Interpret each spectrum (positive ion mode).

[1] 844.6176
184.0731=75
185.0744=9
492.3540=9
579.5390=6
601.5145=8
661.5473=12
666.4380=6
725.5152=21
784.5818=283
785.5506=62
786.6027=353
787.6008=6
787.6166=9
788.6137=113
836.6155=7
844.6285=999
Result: Best ion formula, uncertain: C48H88NNaO7P+. This scan alone may not settle the call. RT 7.2 min.

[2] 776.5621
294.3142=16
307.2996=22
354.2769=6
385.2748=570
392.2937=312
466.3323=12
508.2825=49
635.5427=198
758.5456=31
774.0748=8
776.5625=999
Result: A weak lead: PE O-40:7, C45H78NO7P, [M+H]+. RT 7.2 min.
Annotated peaks: 385.2748 = C25H37O3+ | 508.2825 = C27H43NO6P+ | 635.5427 = C43H71O3+ | 758.5456 = C45H77NO6P+ | 776.5625 = C45H79NO7P+ precursor

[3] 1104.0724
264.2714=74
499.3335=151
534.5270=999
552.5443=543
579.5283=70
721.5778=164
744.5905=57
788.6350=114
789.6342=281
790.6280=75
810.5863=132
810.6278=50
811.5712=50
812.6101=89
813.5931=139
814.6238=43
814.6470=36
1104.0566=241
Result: Best ion formula, uncertain: C70H139N2O6+. This scan alone may not settle the call. RT 7.3 min.

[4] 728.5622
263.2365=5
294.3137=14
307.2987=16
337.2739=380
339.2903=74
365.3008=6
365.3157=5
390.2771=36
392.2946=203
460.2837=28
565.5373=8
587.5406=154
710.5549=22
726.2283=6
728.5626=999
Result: A weak lead: PE O-36:3, C41H78NO7P, [M+H]+. RT 7.3 min.
Annotated peaks: 307.2987 = C21H39O+ | 337.2739 = C21H37O3+ | 339.2903 = C21H39O3+ | 460.2837 = C23H43NO6P+ | 587.5406 = C39H71O3+ | 728.5626 = C41H79NO7P+ precursor

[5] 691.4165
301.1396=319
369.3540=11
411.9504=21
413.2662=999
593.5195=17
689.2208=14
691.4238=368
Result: Best ion formula, uncertain: C40H60NaO8+. This scan alone may not settle the call. RT 7.4 min.
Annotated peaks: 301.1396 = C16H22NaO4+ | 691.4238 = C40H60NaO8+ precursor

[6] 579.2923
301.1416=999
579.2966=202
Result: Best ion formula, uncertain: C32H44NaO8+. This scan alone may not settle the call. RT 7.5 min.

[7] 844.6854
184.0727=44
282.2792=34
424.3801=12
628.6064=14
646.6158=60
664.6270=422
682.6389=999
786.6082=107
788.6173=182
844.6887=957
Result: Best ion formula, uncertain: C48H94NO10+. This scan alone may not settle the call. RT 7.6 min.
Annotated peaks: 646.6158 = C42H80NO3+ | 664.6270 = C42H82NO4+ | 682.6389 = C42H84NO5+ | 786.6082 = C44H84NO10+ | 788.6173 = C44H86NO10+ | 844.6887 = C48H94NO10+ precursor

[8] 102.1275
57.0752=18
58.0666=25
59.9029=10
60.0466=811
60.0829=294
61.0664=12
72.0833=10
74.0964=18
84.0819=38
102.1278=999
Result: Best ion formula, uncertain: C6H16N+. RT 7.6 min.

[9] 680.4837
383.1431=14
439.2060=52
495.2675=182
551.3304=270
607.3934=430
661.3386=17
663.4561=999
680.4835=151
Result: [M+NH4]+ of C42H63O4P; best candidate, uncertain: Tris(2,4-di-tert-butylphenyl)phosphate, CC(C)(C)c1ccc(OP(=O)(Oc2ccc(C(C)(C)C)cc2C(C)(C)C)Oc2ccc(C(C)(C)C)cc2C(C)(C)C)c(C(C)(C)C)c1. RT 7.6 min.
Annotated peaks: 439.2060 = C26H32O4P+ | 495.2675 = C30H40O4P+ | 551.3304 = C34H48O4P+ | 607.3934 = C38H56O4P+ | 663.4561 = C42H64O4P+ | 680.4835 = C42H67NO4P+ precursor
Possible structures for C42H63O4P [M+NH4]+ (probability): Tris(2,4-di-tert-butylphenyl)phosphate, CC(C)(C)c1ccc(OP(=O)(Oc2ccc(C(C)(C)C)cc2C(C)(C)C)Oc2ccc(C(C)(C)C)cc2C(C)(C)C)c(C(C)(C)C)c1 (0.61) | tris(3,5-ditert-butylphenyl) phosphate, CC(C)(C)c1cc(OP(=O)(Oc2cc(C(C)(C)C)cc(C(C)(C)C)c2)Oc2cc(C(C)(C)C)cc(C(C)(C)C)c2)cc(C(C)(C)C)c1 (0.04) | none of these (0.35)

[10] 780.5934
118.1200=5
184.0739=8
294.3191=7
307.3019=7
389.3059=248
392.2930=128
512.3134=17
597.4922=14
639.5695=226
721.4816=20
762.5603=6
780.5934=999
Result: A weak lead: PE O-40:5, C45H82NO7P, [M+H]+. RT 7.7 min.
Annotated peaks: 389.3059 = C25H41O3+ | 512.3134 = C27H47NO6P+ | 597.4922 = C39H65O4+ | 639.5695 = C43H75O3+ | 780.5934 = C45H83NO7P+ precursor

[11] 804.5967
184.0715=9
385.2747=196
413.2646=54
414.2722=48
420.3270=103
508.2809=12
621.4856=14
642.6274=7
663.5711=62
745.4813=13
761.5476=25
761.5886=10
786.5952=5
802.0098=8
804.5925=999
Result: Probably PE O-42:7, C47H82NO7P, as [M+H]+. RT 7.8 min.
Annotated peaks: 184.0715 = C5H15NO4P+ | 385.2747 = C25H37O3+ | 508.2809 = C27H43NO6P+ | 663.5711 = C45H75O3+ | 761.5476 = C45H78O7P+ | 761.5886 = C46H82O6P+ | 804.5925 = C47H83NO7P+ precursor

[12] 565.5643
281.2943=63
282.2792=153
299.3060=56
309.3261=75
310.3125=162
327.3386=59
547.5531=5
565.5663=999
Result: Likely N-[2-(hexadecanoylamino)ethyl]octadecanamide, CCCCCCCCCCCCCCCCCC(=O)NCCNC(=O)CCCCCCCCCCCCCCC or a close isomer (C36H72N2O2, [M+H]+). Class: Fatty Acyls. RT 7.8 min.
Annotated peaks: 281.2943 = C18H37N2+ | 282.2792 = C18H36NO+ | 299.3060 = C18H39N2O+ | 309.3261 = C20H41N2+ | 310.3125 = C20H40NO+ | 327.3386 = C20H43N2O+ | 565.5663 = C36H73N2O2+ precursor
Possible structures for C36H72N2O2 [M+H]+ (probability): N-[2-(hexadecanoylamino)ethyl]octadecanamide, CCCCCCCCCCCCCCCCCC(=O)NCCNC(=O)CCCCCCCCCCCCCCC (0.73) | none of these (0.27)

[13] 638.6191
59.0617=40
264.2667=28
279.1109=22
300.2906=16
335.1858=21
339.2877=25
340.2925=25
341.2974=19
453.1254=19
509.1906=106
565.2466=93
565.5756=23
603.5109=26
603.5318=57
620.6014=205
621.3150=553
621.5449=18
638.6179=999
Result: Mass differences fit H2O to 620.6014. Fragments with one fitting formula: 59.0617 C2H7N2+. RT 7.8 min.

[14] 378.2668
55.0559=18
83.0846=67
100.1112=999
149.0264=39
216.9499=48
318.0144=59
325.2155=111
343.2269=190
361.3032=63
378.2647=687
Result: C22H36NO4+; most likely C22H35NO4 as [M+H]+. No structure assigned. RT 7.8 min.
Annotated peaks: 83.0846 = C6H11+ | 100.1112 = C6H14N+ | 325.2155 = C22H29O2+ | 343.2269 = C22H31O3+ | 378.2647 = C22H36NO4+ precursor

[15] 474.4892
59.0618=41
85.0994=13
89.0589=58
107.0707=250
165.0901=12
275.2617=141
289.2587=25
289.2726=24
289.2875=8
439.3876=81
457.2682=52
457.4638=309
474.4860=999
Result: Best ion formula, uncertain: C29H64NO3+. RT 7.9 min.
Annotated peaks: 107.0707 = C4H11O3+ | 289.2726 = C17H37O3+ | 457.4638 = C29H61O3+ | 474.4860 = C29H64NO3+ precursor
Possible structures for C29H60O3 [M+NH4]+ (probability): 1-[2-(2-dodecoxyethoxy)ethoxy]tridecane, CCCCCCCCCCCCCOCCOCCOCCCCCCCCCCCC (0.30) | CCCCCCCCCCCCCCCCCCCCCCCCCOCCOCCO (in silico) (0.03) | none of these (0.67)

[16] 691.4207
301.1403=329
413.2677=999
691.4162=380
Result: Best ion formula, uncertain: C40H60NaO8+. This scan alone may not settle the call. RT 7.9 min.

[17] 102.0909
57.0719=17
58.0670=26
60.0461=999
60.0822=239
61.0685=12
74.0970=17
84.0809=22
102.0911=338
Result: Best ion formula, uncertain: C5H12NO+. RT 7.9 min.

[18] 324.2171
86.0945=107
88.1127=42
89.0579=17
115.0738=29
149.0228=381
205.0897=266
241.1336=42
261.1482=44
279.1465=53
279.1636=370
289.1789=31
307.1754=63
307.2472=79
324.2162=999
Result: Ion formula C18H30NO4+; adduct and structure open. This scan alone may not settle the call. RT 7.9 min.

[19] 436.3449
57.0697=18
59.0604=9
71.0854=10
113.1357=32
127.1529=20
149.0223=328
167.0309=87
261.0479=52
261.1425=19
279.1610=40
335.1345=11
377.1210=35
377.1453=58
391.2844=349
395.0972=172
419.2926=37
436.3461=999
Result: Mass differences fit C2H7N to 391.2844. Fragments with one fitting formula: 57.0697 C4H9+. RT 7.9 min.

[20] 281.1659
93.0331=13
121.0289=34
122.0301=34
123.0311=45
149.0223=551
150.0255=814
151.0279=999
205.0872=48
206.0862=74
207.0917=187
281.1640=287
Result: Best ion formula, uncertain: C16H23O4+. The selected precursor is its M+2 isotope peak. RT 7.9 min.

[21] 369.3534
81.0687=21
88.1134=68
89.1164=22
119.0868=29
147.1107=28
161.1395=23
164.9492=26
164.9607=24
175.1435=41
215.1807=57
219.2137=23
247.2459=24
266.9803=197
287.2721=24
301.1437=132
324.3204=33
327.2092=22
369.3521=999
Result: Best ion formula, uncertain: C27H45+. May be an in-source fragment. RT 7.9 min.

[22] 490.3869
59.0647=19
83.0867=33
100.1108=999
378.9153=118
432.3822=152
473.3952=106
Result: Best ion formula, uncertain: C30H52NO4+. RT 7.9 min.
Annotated peaks: 100.1108 = C6H14N+ | 432.3822 = C28H50NO2+

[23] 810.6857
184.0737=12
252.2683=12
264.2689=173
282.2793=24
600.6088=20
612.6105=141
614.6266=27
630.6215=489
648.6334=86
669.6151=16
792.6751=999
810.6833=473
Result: A weak lead: HexCer 42:2;O2, C48H91NO8, [M+H]+. RT 8.0 min.
Annotated peaks: 264.2689 = C18H34N+ | 612.6105 = C42H78NO+ | 630.6215 = C42H80NO2+ | 648.6334 = C42H82NO3+ | 792.6751 = C48H90NO7+ | 810.6833 = C48H92NO8+ precursor

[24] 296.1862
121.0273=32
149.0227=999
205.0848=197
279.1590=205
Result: Likely Dibutyl phthalate, CCCCOC(=O)c1ccccc1C(=O)OCCCC or a close isomer (C16H22O4, [M+NH4]+). RT 8.0 min.
Annotated peaks: 149.0227 = C8H5O3+ | 279.1590 = C16H23O4+
Possible structures for C16H22O4 [M+NH4]+ (probability): Dibutyl phthalate, CCCCOC(=O)c1ccccc1C(=O)OCCCC (0.45) | Diisobutyl phthalate, CC(C)COC(=O)c1ccccc1C(=O)OCC(C)C (0.03) | none of these (0.52)

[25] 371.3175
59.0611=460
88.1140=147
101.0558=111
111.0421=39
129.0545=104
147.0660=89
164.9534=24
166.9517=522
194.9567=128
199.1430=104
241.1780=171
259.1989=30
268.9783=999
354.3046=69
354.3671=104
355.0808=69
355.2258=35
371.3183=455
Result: Best ion formula, uncertain: C22H43O4+. The call may need more than this one scan. RT 8.0 min.

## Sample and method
Source: Mus musculus
Material: plasma
Strain: C57BL/6
Time: 24 weeks of age
Treatment: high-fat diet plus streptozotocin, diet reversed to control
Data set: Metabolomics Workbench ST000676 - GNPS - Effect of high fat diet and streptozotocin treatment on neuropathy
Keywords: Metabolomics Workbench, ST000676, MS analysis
